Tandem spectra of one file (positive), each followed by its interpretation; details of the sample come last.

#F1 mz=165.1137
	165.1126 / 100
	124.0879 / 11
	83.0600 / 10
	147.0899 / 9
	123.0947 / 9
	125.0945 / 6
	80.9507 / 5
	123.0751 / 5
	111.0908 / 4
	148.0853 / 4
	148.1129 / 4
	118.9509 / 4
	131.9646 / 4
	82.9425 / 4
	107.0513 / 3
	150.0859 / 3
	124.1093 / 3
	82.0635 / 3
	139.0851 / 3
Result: Ion formula probably C8H13N4+. Eluted at 14.5 min.

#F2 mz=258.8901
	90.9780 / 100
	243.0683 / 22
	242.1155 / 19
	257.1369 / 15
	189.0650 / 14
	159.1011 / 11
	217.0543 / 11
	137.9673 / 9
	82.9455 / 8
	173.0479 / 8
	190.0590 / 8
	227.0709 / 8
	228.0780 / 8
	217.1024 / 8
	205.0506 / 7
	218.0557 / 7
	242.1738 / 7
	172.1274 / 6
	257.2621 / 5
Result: Probably not a sample metabolite as such: salt cluster ion, CH5O4Cl2Na3K+. A better scan would help confirm this. Eluted at 14.2 min.

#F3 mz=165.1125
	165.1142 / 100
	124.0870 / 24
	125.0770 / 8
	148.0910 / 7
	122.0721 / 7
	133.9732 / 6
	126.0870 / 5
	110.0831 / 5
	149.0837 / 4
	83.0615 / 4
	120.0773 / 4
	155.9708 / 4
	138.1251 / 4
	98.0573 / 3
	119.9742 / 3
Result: Ion formula probably C8H13N4+. A better scan would help confirm this. Eluted at 14.4 min.

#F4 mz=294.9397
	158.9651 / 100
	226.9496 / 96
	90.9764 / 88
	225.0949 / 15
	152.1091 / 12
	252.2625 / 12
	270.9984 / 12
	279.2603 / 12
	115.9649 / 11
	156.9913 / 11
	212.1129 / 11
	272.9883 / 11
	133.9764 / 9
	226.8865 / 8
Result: Probably not a sample metabolite as such: salt cluster ion, C4O4F6Na3+. Eluted at 14.4 min.

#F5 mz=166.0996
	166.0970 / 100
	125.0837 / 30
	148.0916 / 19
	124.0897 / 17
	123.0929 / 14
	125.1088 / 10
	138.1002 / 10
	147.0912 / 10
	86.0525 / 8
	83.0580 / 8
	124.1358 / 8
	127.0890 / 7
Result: Neutral losses: C2H2O to 124.0897, HNCO to 123.0929. Small ions: 123.0929 C7H11N2+. Eluted at 14.2 min.

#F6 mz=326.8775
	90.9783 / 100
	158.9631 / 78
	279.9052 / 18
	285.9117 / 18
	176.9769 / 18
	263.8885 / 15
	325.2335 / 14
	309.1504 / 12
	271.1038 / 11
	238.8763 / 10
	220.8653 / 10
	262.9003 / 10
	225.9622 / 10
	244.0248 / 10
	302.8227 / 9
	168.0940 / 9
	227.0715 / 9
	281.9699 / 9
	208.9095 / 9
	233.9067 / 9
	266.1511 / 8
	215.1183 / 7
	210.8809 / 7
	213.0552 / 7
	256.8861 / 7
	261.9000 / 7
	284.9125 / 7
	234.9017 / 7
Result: Reads as inorganic or metal-containing ion. A better scan would help confirm this. Eluted at 14.4 min.

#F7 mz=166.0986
	166.0964 / 100 C8H12N3O+ precursor
	124.0876 / 55 C6H10N3+ loss of C2H2O
	148.0875 / 19 C8H10N3+ loss of H2O
	125.0796 / 14
	83.0599 / 11 C4H7N2+ loss of C4H5NO
	81.0459 / 8 C4H5N2+ loss of C4H7NO
	125.1119 / 8
	138.0676 / 7
	150.1298 / 7
	124.1226 / 7
	121.1010 / 6
	150.0622 / 6
	143.9969 / 5
	150.0925 / 5
Result: Likely formula C8H11N3O ([M+H]+, ion C8H12N3O+). A better scan would help confirm this. Eluted at 14.2 min.
Candidates for C8H11N3O [M+H]+, with the chance of each: N-(2,5-dimethylpyrimidin-4-yl)acetamide, CC(=O)Nc1nc(C)ncc1C (in silico), p=0.07; CC(=O)Nc1cnc(C)nc1C (in silico), p=0.03; CC(=O)Nc1nc(C)cnc1C (in silico), p=0.03; something else, p=0.87

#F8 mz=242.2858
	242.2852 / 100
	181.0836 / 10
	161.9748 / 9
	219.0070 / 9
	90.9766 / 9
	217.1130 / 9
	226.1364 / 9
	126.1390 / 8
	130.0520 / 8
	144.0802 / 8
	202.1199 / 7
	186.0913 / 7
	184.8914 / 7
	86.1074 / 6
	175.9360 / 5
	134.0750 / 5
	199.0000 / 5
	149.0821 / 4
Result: Ion formula probably C16H36N+. A better scan would help confirm this. Eluted at 14.5 min.

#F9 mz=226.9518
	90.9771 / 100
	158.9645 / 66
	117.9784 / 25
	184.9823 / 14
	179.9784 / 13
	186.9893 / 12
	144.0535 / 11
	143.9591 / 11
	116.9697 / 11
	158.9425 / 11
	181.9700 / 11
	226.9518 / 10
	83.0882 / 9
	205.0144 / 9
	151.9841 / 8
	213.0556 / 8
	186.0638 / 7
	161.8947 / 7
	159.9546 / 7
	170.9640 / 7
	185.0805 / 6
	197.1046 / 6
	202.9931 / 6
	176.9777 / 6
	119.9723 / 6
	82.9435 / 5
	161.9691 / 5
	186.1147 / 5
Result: Reads as inorganic or metal-containing ion. A better scan would help confirm this. Eluted at 14.1 min.

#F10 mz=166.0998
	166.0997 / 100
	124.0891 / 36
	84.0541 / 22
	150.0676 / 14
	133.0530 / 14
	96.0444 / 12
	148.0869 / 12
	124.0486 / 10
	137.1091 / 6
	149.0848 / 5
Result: Neutral losses: C2H2O to 124.0891. Eluted at 14.1 min.

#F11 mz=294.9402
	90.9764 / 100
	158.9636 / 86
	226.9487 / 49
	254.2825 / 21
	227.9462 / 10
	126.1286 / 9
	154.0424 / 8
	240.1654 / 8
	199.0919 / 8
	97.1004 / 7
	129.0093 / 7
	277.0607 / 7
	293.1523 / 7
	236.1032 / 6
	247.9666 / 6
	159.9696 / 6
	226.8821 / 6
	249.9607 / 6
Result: Probably not a sample metabolite as such: salt cluster ion, C4O4F6Na3+. Eluted at 14.4 min.

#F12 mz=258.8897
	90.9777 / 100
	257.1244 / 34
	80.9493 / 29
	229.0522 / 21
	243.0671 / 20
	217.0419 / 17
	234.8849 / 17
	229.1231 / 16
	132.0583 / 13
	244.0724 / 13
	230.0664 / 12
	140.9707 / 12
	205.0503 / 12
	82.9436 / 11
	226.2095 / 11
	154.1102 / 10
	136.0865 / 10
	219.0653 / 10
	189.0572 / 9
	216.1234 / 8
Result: Probably not a sample metabolite as such: salt cluster ion, CH5O4Cl2Na3K+. A better scan would help confirm this. Eluted at 14.2 min.

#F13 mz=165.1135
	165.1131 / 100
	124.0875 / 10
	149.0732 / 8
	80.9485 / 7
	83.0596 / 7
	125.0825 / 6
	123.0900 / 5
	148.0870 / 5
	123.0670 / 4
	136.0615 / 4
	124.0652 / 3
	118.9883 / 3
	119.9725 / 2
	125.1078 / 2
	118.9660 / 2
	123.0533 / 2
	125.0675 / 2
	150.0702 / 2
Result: Ion formula probably C8H13N4+. Eluted at 14.5 min.

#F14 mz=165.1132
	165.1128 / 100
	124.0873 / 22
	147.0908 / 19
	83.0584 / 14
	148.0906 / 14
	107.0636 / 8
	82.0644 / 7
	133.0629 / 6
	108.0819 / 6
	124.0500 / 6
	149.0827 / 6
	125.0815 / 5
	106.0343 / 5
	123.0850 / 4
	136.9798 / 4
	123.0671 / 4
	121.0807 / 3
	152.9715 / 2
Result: Ion formula probably C8H13N4+. Eluted at 14.4 min.

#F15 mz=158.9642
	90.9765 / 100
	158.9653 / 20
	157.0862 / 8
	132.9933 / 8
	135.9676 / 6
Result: Probably not a sample metabolite as such: salt cluster ion, C2H2O4Na3+. A better scan would help confirm this. Eluted at 14.4 min.

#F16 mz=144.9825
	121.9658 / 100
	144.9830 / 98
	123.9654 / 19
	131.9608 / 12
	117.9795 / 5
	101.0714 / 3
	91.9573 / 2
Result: Reads as inorganic or metal-containing ion. Eluted at 14.0 min.

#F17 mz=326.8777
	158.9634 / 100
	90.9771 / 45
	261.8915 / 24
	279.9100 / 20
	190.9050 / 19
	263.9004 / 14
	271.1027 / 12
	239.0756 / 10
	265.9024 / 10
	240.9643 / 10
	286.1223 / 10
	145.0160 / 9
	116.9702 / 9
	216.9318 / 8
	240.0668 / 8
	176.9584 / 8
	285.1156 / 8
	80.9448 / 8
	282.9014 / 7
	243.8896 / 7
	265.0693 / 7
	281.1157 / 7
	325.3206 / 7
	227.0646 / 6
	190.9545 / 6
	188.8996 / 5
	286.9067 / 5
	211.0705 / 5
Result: Reads as inorganic or metal-containing ion. A better scan would help confirm this. Eluted at 14.4 min.

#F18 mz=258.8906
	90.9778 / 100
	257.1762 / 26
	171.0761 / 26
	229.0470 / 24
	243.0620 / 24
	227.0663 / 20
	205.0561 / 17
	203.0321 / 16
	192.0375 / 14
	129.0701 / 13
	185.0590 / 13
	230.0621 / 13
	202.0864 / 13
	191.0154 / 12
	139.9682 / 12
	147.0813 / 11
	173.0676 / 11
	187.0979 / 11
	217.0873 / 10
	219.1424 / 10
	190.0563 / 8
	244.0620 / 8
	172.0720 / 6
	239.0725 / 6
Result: Probably not a sample metabolite as such: salt cluster ion, CH5O4Cl2Na3K+. A better scan would help confirm this. Eluted at 14.2 min.

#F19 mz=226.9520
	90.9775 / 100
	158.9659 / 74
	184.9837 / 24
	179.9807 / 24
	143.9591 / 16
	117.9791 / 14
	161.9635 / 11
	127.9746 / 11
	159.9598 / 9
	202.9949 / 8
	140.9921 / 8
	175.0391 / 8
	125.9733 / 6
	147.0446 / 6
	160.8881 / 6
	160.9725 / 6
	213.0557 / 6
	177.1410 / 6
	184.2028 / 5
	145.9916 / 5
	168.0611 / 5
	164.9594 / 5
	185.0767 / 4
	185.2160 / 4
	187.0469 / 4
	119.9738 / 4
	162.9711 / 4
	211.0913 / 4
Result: Reads as inorganic or metal-containing ion. A better scan would help confirm this. Eluted at 14.1 min.

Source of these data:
Sample origin: Citrus sinensis
Acquired on: maXis 4G
Preparation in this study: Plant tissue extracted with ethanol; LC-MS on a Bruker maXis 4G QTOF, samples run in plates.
Run details: health: Survivor; hlb disease rating: 2; strain: Parson Brown; material: Leaf; genotype: rootstock: Sour Orange
Study: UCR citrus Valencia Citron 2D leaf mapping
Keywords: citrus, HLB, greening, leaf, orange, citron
